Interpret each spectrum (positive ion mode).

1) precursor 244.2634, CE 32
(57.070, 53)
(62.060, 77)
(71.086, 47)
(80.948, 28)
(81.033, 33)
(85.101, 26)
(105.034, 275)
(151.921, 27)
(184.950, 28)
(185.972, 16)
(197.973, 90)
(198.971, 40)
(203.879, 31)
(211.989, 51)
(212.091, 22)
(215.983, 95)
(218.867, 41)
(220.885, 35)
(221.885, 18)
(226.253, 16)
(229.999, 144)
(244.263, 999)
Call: C15H34NO+; most likely C15H33NO as [M+H]+. No structure assigned. The spectrum may be mixed. RT = 1038 s

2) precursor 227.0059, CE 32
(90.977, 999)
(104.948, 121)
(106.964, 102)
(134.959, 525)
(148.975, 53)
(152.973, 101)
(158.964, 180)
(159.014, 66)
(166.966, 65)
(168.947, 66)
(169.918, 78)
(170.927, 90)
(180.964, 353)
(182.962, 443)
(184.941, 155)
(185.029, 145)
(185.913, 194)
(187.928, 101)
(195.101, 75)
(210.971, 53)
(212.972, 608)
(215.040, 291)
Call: Likely inorganic or metal-containing ion. Estimated probability 0.80. The spectrum may be mixed. RT = 1038 s

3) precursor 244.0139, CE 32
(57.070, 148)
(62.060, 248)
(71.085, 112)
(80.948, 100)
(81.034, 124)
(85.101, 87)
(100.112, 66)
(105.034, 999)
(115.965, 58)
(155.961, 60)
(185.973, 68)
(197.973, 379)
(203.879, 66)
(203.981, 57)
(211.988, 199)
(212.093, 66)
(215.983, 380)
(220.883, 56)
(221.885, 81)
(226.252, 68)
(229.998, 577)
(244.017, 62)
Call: Mass differences fit C2H4 to 215.983, C2H6O to 197.973. By mass alone: 81.034 C5H5O+, 62.060 C2H8NO+. Formula candidates: C5H12NO6P2+ (59% of fragment height). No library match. The spectrum may be mixed. RT = 1037 s

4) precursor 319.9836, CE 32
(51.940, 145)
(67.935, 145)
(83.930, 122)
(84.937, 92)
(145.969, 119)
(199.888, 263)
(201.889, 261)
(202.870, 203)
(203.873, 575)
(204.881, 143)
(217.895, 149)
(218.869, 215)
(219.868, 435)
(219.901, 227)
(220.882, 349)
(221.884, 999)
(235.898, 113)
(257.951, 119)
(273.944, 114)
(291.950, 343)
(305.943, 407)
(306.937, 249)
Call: Likely inorganic or metal-containing ion. Estimated probability 0.80. RT = 1038 s

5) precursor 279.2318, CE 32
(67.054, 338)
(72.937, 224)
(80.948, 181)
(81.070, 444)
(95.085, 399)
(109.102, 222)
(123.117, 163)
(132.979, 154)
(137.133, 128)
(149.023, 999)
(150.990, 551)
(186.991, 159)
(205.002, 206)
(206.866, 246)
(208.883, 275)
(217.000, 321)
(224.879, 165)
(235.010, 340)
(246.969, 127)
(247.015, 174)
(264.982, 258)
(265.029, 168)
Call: Composition C18H31O2+; not identified further. Much of the strong signal is not assigned to this ion. The spectrum may be mixed. RT = 1036 s

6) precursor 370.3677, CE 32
(57.070, 36)
(63.935, 21)
(80.949, 28)
(184.077, 22)
(202.874, 90)
(218.870, 50)
(220.884, 21)
(286.931, 30)
(292.922, 36)
(304.943, 111)
(310.936, 47)
(311.211, 40)
(311.294, 999) "C20H39O2+ (C3H9N lost)"
(322.951, 98)
(370.369, 599) "C23H48NO2+ (precursor)"
Call: [M]+ of C23H48NO2; a weak lead is Choline stearate, CCCCCCCCCCCCCCCCCC(=O)OCC[N+](C)(C)C or something close to it. Estimated probability 0.53. The spectrum may be mixed. RT = 1037 s.
Chance of each structure for C23H48NO2 [M]+: 45% Choline stearate, CCCCCCCCCCCCCCCCCC(=O)OCC[N+](C)(C)C; 55% other

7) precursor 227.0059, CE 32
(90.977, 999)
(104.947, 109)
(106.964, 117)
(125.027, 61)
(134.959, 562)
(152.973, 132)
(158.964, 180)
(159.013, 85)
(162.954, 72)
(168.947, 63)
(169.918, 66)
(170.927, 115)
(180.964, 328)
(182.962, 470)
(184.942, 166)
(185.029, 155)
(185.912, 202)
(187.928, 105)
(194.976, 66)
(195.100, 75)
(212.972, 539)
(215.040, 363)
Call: Likely inorganic or metal-containing ion. Estimated probability 0.80. The spectrum may be mixed. RT = 1033 s

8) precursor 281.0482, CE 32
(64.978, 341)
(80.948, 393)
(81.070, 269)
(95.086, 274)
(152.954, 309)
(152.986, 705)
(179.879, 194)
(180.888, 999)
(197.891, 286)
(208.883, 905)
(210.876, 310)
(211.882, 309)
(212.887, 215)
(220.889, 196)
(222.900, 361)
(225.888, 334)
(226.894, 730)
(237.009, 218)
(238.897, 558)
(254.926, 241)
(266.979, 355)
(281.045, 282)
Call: Likely inorganic or metal-containing ion. Estimated probability 0.80. RT = 1037 s

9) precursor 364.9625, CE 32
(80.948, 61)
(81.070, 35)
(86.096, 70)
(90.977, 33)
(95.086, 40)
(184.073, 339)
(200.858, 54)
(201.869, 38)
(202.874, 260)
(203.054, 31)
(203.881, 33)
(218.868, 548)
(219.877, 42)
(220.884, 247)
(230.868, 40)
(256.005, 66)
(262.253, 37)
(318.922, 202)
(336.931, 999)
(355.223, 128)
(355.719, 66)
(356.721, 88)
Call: Likely inorganic or metal-containing ion. Estimated probability 0.80. The spectrum may be mixed. RT = 1034 s

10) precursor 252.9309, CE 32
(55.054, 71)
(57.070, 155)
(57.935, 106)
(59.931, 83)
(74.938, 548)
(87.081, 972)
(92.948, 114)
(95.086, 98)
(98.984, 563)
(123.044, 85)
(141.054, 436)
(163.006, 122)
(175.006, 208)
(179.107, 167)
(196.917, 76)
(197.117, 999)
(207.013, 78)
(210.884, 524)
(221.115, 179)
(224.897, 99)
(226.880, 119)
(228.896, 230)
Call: Mass differences fit C3H6 to 210.884. Formula: undetermined. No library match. The spectrum may be mixed. RT = 1036 s

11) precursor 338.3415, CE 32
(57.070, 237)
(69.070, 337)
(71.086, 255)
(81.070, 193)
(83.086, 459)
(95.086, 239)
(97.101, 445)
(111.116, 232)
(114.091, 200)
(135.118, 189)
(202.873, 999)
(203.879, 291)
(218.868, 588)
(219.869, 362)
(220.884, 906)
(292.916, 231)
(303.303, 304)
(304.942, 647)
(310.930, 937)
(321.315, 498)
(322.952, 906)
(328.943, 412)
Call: Mass differences fit NH3 to 321.315. By mass alone: 114.091 C6H12NO+, 111.116 C8H15+, 97.101 C7H13+, 95.086 C7H11+, 83.086 C6H11+, 81.070 C6H9+, 71.086 C5H11+, 69.070 C5H9+, 57.070 C4H9+. Formula: undetermined. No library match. The spectrum may be mixed. RT = 1035 s

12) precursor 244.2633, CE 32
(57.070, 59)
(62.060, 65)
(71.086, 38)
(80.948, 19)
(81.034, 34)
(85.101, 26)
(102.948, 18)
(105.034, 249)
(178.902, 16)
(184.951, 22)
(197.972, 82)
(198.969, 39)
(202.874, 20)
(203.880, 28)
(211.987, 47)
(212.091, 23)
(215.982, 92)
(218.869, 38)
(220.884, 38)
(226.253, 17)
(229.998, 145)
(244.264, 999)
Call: C15H34NO+; most likely C15H33NO as [M+H]+. No structure assigned. The spectrum may be mixed. RT = 1034 s

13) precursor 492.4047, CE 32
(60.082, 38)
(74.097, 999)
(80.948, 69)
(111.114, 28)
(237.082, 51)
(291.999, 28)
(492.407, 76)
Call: By mass alone: 74.097 C4H12N+. Formula candidates: C30H54NO4+ (50% of fragment height). If right, neutral C30H53NO4, [M+H]+. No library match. RT = 1038 s

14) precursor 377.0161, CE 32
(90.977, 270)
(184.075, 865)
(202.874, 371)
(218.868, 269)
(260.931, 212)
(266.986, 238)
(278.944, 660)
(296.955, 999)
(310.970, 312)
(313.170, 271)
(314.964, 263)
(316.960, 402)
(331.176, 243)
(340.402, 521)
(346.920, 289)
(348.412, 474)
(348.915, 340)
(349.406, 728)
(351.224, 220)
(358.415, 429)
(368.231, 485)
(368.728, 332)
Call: Likely inorganic or metal-containing ion. Estimated probability 0.80. RT = 1038 s

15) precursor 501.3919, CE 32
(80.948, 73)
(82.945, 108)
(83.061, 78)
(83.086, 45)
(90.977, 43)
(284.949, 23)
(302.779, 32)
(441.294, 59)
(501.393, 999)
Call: By mass alone: 83.086 C6H11+, 83.061 C4H7N2+. Formula: undetermined. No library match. RT = 1034 s

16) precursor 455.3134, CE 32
(80.947, 12)
(171.006, 12)
(175.016, 5)
(189.016, 6) "C8H6NaO4+"
(286.728, 5)
(315.158, 44) "C17H24NaO4+"
(329.176, 22)
(455.314, 999) "C27H44NaO4+ (precursor)"
Call: [M+Na]+ of C27H44O4; a weak lead is CC(C)CCCCCCCOC(=O)c1ccccc1C(=O)OCCCCCCC(C)C or something close to it. Estimated probability 0.50. RT = 1035 s.
Chance of each structure for C27H44O4 [M+Na]+: 30% 2-O-decyl 1-O-nonyl benzene-1,2-dicarboxylate, CCCCCCCCCCOC(=O)c1ccccc1C(=O)OCCCCCCCCC; 12% CC(C)CCCCCCCOC(=O)c1ccccc1C(=O)OCCCCCCC(C)C; 4% 1-O-decyl 2-O-(7-methyloctyl) benzene-1,2-dicarboxylate, CCCCCCCCCCOC(=O)c1ccccc1C(=O)OCCCCCCC(C)C; 3% 2-O-(8-methylnonyl) 1-O-nonyl benzene-1,2-dicarboxylate, CCCCCCCCCOC(=O)c1ccccc1C(=O)OCCCCCCCC(C)C; 51% other

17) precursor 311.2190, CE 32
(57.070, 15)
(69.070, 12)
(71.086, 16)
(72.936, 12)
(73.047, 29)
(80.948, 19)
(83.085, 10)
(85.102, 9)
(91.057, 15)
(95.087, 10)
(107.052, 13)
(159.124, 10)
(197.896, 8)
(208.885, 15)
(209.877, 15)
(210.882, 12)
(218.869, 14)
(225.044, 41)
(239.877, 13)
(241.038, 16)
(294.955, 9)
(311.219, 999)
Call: Likely magnesium adduct ion: MgC18H32ONa+. Estimated probability 0.97. RT = 1037 s

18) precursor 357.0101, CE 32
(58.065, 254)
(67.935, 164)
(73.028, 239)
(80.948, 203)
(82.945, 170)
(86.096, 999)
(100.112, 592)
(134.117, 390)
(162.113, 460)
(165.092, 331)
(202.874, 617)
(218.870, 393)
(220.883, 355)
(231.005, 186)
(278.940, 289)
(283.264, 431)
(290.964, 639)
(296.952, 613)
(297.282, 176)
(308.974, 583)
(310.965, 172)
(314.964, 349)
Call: Likely inorganic or metal-containing ion. Estimated probability 0.80. RT = 1037 s

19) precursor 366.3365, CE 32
(55.054, 53) "C4H7+"
(67.055, 156) "C5H7+"
(69.070, 88) "C5H9+"
(80.948, 83)
(81.070, 235) "C6H9+"
(83.086, 51) "C6H11+"
(86.096, 52) "C5H12N+"
(93.070, 53) "C7H9+"
(95.086, 242) "C7H11+"
(109.101, 90) "C8H13+"
(138.055, 72)
(158.964, 49)
(184.074, 256)
(203.873, 62)
(219.869, 141)
(221.885, 48)
(284.295, 93) "C18H38NO+ (C5H6O lost)"
(307.263, 999) "C20H35O2+ (C3H9N lost)"
(337.932, 266)
(338.932, 47)
(356.726, 50)
(366.337, 959) "C23H44NO2+ (precursor)"
Call: C23H44NO2+; most likely C23H44NO2 as [M]+. No structure assigned. Estimated probability 0.86. RT = 1036 s

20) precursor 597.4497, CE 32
(80.948, 18)
(105.033, 24) "C7H5O+"
(135.080, 14) "C9H11O+"
(301.214, 16) "C18H30NaO2+"
(319.227, 99) "C20H31O3+"
(405.067, 13)
(579.440, 23) "C36H60NaO4+ (H2O lost)"
(597.451, 999) "C36H62NaO5+ (precursor)"
Call: Best ion formula, uncertain: C36H62NaO5+. Another ion of the same compound would help confirm this. Estimated probability 0.67. RT = 1036 s

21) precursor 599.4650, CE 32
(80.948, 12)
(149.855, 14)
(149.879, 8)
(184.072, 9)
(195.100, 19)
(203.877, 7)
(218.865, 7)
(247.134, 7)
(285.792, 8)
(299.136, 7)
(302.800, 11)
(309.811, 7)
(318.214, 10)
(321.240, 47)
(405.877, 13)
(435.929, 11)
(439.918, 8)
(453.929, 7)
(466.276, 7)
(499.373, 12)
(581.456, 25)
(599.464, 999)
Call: Best ion formula, uncertain: C36H64NaO5+. This scan alone may not settle the call. RT = 1034 s

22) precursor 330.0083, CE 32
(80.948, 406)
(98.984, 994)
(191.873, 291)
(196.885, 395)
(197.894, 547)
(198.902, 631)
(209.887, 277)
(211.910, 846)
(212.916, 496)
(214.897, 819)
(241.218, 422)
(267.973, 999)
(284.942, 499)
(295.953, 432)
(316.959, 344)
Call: Likely inorganic or metal-containing ion. Estimated probability 0.80. RT = 1035 s

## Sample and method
Species: Homo sapiens
Instrument: Thermo Q Exactive HF-X Orbitrap
Run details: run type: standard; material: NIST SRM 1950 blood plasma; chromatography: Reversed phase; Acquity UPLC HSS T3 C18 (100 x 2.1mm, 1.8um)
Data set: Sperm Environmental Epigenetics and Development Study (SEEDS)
